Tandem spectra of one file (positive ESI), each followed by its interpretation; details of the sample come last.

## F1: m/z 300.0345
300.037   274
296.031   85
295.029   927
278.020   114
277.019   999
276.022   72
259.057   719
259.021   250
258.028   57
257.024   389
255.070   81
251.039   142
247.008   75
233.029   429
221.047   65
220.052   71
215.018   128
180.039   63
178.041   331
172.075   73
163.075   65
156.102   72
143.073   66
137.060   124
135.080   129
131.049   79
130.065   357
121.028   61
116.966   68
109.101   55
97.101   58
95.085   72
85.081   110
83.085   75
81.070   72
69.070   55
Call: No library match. No confident formula. Small ions: 130.065 C9H8N+, 97.101 C7H13+, 95.085 C7H11+, 83.085 C6H11+, 81.070 C6H9+, 69.070 C5H9+. Possible markers: 130.065 (indole methylene). Retention 1.9 min.

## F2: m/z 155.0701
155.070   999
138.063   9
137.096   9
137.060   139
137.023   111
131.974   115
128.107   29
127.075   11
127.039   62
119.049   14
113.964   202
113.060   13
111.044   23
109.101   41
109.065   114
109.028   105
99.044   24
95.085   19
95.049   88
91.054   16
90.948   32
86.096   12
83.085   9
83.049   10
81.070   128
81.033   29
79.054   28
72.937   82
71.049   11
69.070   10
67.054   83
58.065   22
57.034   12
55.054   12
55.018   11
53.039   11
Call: Ion C8H11O3+, likely [M+H]+ of C8H10O3; structure open. Retention 1.9 min.
Peaks: 155.070 = precursor | 137.060 = C8H9O2+ (H2O lost) | 127.075 = C7H11O2+ (CO lost) | 127.039 = C6H7O3+ (C2H4 lost) | 119.049 = C8H7O+ (2 H2O lost) | 113.060 = C6H9O2+ (C2H2O lost) | 111.044 = C6H7O2+ (C2H4O lost) | 109.065 = C7H9O+ (CH2O2 lost) | 109.028 = C6H5O2+ (C2H6O lost) | 99.044 = C5H7O2+ (C3H4O lost) | 95.049 = C6H7O+ (C2H4O2 lost) | 91.054 = C7H7+ (CH2O2 + H2O lost) | 83.085 = C6H11+ (C2O3 lost) | 83.049 = C5H7O+ (C3H4O2 lost) | 81.070 = C6H9+ (C2H2O3 lost) | 81.033 = C5H5O+ (C3H6O2 lost) | 79.054 = C6H7+ (C2H4O3 lost) | 71.049 = C4H7O+ (C4H4O2 lost) | 69.070 = C5H9+ (C3H2O3 lost) | 67.054 = C5H7+ (C3H4O3 lost) | 57.034 = C3H5O+ (C5H6O2 lost) | 55.054 = C4H7+ (C4H4O3 lost) | 55.018 = C3H3O+ (C5H8O2 lost) | 53.039 = C4H5+ (C4H6O3 lost)

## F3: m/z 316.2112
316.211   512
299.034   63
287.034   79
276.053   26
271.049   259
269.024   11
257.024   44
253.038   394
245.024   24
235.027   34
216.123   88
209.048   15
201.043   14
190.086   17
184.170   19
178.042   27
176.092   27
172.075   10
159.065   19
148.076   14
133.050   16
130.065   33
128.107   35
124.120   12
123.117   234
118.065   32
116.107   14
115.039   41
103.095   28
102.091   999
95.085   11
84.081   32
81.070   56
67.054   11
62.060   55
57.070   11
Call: Ion formula probably C16H30NO5+. Retention 1.9 min.
Peaks: 316.211 = precursor | 216.123 = C10H18NO4+ (C6H12O lost) | 123.117 = C9H15+ (C7H15NO5 lost) | 115.039 = C5H7O3+ | 102.091 = C5H12NO+ | 81.070 = C6H9+ | 62.060 = C2H8NO+
Ranked candidates for C16H29NO5 [M+H]+: COC(=O)CCC(=O)OCCN1C(C)(C)CC(O)CC1(C)C 0.19 | C=C(CC(=O)OC)OOCCN1C(C)(C)CC(O)CC1(C)C 0.07 | something else 0.74

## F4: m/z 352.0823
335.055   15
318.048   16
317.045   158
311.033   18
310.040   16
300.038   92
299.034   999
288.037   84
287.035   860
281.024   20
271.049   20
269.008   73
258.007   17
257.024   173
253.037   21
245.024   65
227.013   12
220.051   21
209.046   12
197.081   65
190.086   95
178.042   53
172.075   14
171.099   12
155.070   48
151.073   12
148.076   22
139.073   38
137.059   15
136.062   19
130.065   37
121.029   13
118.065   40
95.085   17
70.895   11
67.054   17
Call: [M+NH4]+ of C13H16Cl2N2O4; best candidate, uncertain: CC(=O)Nc1ccc(C(O)C(CO)NC(=O)C(Cl)Cl)cc1. Class: Benzene and substituted derivatives. Retention 1.9 min.
Peaks: 317.045 = C13H15Cl2N2O3+ (H2O + NH3 lost) | 299.034 = C13H13Cl2N2O2+ (2 H2O + NH3 lost) | 287.035 = C12H13Cl2N2O2+ (CH7NO2 lost) | 269.008 = C8H11Cl2N2O4+ (C5H9N lost) | 257.024 = C11H11Cl2N2O+ (C2H9NO3 lost) | 245.024 = C10H11Cl2N2O+ (C3H9NO3 lost) | 197.081 = C10H13O4+ (C3H7Cl2N3 lost) | 190.086 = C11H12NO2+ (C2H8Cl2N2O2 lost) | 178.042 = C10H9ClN+ (C3H11ClN2O4 lost) | 155.070 = C8H11O3+ (C5H9Cl2N3O lost)
Ranked candidates for C13H16Cl2N2O4 [M+NH4]+: CC(=O)Nc1ccc(C(O)C(CO)NC(=O)C(Cl)Cl)cc1 0.66 | CC(=O)Nc1cccc(C(O)C(CO)NC(=O)C(Cl)Cl)c1 (in silico) 0.03 | something else 0.31

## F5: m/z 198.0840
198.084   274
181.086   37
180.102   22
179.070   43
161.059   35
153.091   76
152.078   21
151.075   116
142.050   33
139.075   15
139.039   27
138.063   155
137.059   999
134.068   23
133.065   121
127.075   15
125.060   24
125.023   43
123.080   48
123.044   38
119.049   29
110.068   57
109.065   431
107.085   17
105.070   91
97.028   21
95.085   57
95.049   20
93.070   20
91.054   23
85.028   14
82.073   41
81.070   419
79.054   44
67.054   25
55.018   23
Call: Ion C10H13O4+, likely [M+H]+ of C10H12O4; structure open. The selected precursor is its M+1 isotope peak. Retention 1.9 min.

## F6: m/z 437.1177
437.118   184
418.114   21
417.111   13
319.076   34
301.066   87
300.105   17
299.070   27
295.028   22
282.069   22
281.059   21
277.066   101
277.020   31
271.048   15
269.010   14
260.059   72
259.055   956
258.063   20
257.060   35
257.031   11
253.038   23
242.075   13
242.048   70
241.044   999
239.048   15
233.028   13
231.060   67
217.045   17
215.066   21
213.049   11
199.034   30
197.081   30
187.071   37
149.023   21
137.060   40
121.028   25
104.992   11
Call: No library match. No confident formula. Retention 1.9 min.

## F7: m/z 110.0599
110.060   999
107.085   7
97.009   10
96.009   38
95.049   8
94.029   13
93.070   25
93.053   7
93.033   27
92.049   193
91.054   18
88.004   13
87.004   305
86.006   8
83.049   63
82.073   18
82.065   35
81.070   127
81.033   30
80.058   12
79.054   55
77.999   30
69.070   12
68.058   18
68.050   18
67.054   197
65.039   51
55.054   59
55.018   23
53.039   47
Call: Ion C6H8NO+, likely [M+H]+ of C6H7NO; structure open. Retention 1.9 min.
Peaks: 110.060 = precursor | 94.029 = C5H4NO+ (CH4 lost) | 93.033 = C6H5O+ (NH3 lost) | 92.049 = C6H6N+ (H2O lost) | 83.049 = C5H7O+ (HCN lost) | 82.065 = C5H8N+ (CO lost) | 81.033 = C5H5O+ (CH3N lost) | 68.050 = C4H6N+ (C2H2O lost) | 67.054 = C5H7+ (HNCO lost) | 65.039 = C5H5+ (CH3NO lost) | 55.054 = C4H7+ (C2HNO lost) | 55.018 = C3H3O+ (C3H5N lost) | 53.039 = C4H5+ (C2H3NO lost)

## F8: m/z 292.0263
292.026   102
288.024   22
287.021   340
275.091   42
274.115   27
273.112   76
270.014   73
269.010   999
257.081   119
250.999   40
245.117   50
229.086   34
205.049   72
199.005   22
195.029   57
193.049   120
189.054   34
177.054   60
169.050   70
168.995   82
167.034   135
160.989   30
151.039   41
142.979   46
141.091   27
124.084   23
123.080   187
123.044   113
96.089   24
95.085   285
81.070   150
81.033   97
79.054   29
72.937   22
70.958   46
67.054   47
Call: Probably not a sample metabolite as such: calcium adduct ion, CaC9H15NO5Cl+. Retention 1.9 min.

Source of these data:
Species: Alternaria
Instrument: Q Exactive
This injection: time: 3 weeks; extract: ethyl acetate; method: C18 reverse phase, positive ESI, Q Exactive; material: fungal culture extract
Study: Chemical and Genetic Fungal Diversity
Tags: LCMS, ALTERNARIA
Repository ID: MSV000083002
